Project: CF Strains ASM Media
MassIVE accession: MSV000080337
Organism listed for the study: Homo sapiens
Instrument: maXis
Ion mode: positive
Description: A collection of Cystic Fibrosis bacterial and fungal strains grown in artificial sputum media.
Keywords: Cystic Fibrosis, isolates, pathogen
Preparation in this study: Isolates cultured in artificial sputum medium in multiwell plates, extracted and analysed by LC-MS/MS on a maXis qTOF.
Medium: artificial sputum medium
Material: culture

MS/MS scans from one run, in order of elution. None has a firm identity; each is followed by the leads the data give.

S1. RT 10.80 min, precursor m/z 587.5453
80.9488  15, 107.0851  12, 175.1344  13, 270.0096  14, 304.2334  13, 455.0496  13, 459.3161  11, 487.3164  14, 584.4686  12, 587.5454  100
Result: Tentative composition C36H72N2NaO2+. This ion alone may not settle the call.

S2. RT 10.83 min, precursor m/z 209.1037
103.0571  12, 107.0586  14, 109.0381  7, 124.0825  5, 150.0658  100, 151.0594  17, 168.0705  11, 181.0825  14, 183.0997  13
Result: Candidate ion formulas, none certain: C9H13N4O2+, score 0.14.

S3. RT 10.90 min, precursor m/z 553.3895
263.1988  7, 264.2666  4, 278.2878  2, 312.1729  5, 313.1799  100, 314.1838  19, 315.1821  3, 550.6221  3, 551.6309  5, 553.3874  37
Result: Tentative composition C30H58NaO5S+.
Possible structures for C30H58O5S [M+Na]+ (probability): 0.37 Didodecyl 3,3'-sulphinylbispropionate, CCCCCCCCCCCCOC(=O)CC[S+]([O-])CCC(=O)OCCCCCCCCCCCC; 0.63 not listed

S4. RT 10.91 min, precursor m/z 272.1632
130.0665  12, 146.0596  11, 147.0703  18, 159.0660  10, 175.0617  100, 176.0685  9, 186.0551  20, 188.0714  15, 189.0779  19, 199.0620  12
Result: Main product ions: 188.0714 C11H10NO2+, 186.0551 C11H8NO2+, 130.0665 C9H8N+. Tentative composition C17H22NO2+.

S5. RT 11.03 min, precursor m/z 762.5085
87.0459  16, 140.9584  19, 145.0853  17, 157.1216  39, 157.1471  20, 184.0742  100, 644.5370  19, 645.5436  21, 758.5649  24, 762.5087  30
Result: Tentative composition C43H73NO8P+. This scan alone may not settle the call.

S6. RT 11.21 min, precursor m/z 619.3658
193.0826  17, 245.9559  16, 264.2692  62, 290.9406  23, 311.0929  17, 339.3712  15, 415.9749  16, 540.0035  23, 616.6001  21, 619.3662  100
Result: Not annotated.

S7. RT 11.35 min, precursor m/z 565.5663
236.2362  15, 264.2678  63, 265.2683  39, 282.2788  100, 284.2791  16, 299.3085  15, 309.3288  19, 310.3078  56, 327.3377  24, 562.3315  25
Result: Tentative composition C36H73N2O2+. This scan alone may not settle the call.

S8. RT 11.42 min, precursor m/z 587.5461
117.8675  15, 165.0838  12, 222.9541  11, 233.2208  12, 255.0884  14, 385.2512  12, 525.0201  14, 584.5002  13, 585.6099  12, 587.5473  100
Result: Tentative composition C36H72N2NaO2+. This ion alone may not settle the call.

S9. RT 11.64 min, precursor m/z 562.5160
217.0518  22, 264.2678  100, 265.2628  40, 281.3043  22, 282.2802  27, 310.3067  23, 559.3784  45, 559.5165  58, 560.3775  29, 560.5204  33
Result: Tentative composition C36H68NO3+. This scan alone may not settle the call. Much of the strong signal is not assigned to this ion.

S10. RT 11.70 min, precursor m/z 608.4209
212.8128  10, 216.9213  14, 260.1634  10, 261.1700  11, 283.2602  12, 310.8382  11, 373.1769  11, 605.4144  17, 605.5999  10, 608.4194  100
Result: Tentative composition C38H55N3NaO2+. This ion alone may not settle the call.

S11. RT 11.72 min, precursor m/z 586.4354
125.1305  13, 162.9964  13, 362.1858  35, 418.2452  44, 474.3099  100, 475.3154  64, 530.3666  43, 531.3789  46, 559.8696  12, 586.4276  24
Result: Tentative composition C38H56N3O2+. This scan alone may not settle the call.

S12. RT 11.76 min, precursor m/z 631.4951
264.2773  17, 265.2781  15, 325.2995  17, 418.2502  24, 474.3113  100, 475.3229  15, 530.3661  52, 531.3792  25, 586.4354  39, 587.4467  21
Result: Mass differences fit C2H7N to 586.4354.

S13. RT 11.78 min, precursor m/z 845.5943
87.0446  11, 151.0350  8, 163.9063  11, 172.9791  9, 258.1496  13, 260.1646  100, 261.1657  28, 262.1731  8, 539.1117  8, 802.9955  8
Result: Fragments with one fitting formula: 87.0446 C4H7O2+.

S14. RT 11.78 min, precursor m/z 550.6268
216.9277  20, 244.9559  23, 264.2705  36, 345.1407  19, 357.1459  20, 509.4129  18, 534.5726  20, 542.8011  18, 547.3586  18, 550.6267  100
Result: Tentative composition C38H80N+. This scan alone may not settle the call. Much of the strong signal is not assigned to this ion.

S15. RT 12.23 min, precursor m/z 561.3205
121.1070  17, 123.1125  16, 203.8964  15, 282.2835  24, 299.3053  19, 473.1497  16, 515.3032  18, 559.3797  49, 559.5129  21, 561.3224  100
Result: No annotation.

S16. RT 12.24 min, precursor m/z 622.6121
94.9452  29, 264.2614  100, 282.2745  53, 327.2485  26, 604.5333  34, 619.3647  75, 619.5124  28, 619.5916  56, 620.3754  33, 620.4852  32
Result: Tentative composition C40H80NO3+. Much of the strong signal is not assigned to this ion.

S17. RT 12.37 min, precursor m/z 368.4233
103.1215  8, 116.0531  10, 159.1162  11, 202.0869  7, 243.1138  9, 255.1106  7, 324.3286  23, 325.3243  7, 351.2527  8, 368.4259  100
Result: Tentative composition C25H54N+. This scan alone may not settle the call.

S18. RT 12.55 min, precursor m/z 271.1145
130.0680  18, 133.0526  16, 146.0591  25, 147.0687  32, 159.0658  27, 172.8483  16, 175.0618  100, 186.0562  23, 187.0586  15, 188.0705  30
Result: Unknown.

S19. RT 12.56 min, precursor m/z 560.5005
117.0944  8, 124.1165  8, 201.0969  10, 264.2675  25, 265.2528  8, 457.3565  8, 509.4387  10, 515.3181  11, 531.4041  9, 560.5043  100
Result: Ion formula C34H67NNaO3+; adduct and structure open. This ion alone may not settle the call.

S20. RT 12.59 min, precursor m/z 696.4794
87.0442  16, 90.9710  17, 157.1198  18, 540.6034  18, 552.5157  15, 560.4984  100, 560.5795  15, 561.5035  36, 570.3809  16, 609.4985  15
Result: Fragments with one fitting formula: 87.0442 C4H7O2+.

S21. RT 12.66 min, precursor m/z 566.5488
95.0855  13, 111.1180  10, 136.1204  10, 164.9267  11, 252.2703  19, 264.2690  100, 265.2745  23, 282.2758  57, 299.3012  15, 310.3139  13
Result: Likely the lipid Cer 36:1;O2 (C36H71NO3, [M+H]+).

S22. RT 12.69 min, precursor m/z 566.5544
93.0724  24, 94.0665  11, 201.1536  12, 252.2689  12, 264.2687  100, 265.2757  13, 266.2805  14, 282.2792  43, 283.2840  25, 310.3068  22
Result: Likely the lipid Cer 36:1;O2 (C36H71NO3, [M+H]+).

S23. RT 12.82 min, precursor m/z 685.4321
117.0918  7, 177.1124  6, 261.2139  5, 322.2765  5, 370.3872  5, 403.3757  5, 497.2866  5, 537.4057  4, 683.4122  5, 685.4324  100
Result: Ion formula C42H63NaO4P+; adduct and structure open. This ion alone may not settle the call.

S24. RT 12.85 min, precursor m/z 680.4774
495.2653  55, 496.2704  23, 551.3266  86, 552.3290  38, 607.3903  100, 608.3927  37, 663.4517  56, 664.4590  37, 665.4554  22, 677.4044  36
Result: Mass differences fit NH3 to 663.4517. Fragments: 607.3903 C38H56O4P+, 551.3266 C34H48O4P+. Tentative composition C42H67NO4P+.

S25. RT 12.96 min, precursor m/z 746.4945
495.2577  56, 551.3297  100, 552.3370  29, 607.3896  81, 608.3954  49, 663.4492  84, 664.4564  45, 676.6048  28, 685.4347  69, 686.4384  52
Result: Unassigned.

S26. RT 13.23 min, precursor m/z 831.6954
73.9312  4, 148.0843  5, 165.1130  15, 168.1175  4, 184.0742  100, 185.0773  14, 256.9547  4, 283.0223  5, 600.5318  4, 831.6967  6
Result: Tentative composition C47H96N2O7P+.

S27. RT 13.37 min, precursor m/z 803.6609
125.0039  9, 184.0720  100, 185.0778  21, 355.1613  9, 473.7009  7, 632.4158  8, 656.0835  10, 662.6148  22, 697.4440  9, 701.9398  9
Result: Tentative composition C45H92N2O7P+.
